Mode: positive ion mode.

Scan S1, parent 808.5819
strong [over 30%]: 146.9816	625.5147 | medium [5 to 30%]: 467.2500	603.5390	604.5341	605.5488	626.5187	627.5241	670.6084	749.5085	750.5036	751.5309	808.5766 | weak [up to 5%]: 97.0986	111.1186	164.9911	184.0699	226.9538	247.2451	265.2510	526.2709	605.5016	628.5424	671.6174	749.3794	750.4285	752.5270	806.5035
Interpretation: The ion is C44H84NNaO8P+. Likely class: Glycerophospholipids. It comes off at 11.7 min.
Fragment ions: 146.9816 C2H5NaO4P+; 467.2500 C23H41NaO6P+; 749.5085 C41H75NaO8P+ (C3H9N lost); 750.5036 C40H74NNaO8P+ (C4H10 lost); 751.5309 C41H77NaO8P+ (C3H7N lost); 808.5766 C44H84NNaO8P+ precursor

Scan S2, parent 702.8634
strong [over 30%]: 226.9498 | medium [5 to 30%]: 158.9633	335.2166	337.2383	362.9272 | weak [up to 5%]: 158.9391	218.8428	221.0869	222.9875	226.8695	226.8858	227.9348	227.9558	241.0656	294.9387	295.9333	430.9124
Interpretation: Probably not a sample metabolite as such: salt cluster ion, C7H14O21P2Na9+. This scan alone may not settle the call. It comes off at 12.0 min.

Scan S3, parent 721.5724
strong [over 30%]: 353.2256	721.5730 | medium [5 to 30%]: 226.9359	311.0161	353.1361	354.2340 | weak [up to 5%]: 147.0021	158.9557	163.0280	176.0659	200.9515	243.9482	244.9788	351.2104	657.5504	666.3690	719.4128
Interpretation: Tentative composition C47H77O5+. This scan alone may not settle the call. It comes off at 11.0 min.
Fragment ions: 351.2104 C27H27+; 353.2256 C27H29+; 721.5730 C47H77O5+ precursor

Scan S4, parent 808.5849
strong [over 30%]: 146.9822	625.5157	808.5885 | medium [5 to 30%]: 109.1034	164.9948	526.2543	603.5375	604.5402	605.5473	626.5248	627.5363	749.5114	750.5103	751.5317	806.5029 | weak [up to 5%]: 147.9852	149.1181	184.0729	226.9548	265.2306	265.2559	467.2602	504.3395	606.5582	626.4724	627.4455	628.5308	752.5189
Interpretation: The ion is C44H84NNaO8P+. Likely class: Glycerophospholipids. It comes off at 11.1 min.
Fragment ions: 526.2543 C24H42NNaO8P+; 603.5375 C39H71O4+; 749.5114 C41H75NaO8P+ (C3H9N lost); 750.5103 C40H74NNaO8P+ (C4H10 lost); 808.5885 C44H84NNaO8P+ precursor

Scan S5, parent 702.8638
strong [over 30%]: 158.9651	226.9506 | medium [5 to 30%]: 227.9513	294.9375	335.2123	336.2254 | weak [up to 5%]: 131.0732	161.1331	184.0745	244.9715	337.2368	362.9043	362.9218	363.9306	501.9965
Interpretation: Probably not a sample metabolite as such: salt cluster ion, C7H14O21P2Na9+. This scan alone may not settle the call. It comes off at 12.1 min.

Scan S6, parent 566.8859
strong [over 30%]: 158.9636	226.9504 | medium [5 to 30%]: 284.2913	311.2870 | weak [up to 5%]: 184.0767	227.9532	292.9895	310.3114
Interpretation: Reads as inorganic or metal-containing ion. It comes off at 10.9 min.

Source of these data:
Source given for the study: animalia
MS platform: maXis
Preparation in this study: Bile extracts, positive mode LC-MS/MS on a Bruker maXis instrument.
Material: bile
Method: positive mode LC-MS/MS, maXis
Study: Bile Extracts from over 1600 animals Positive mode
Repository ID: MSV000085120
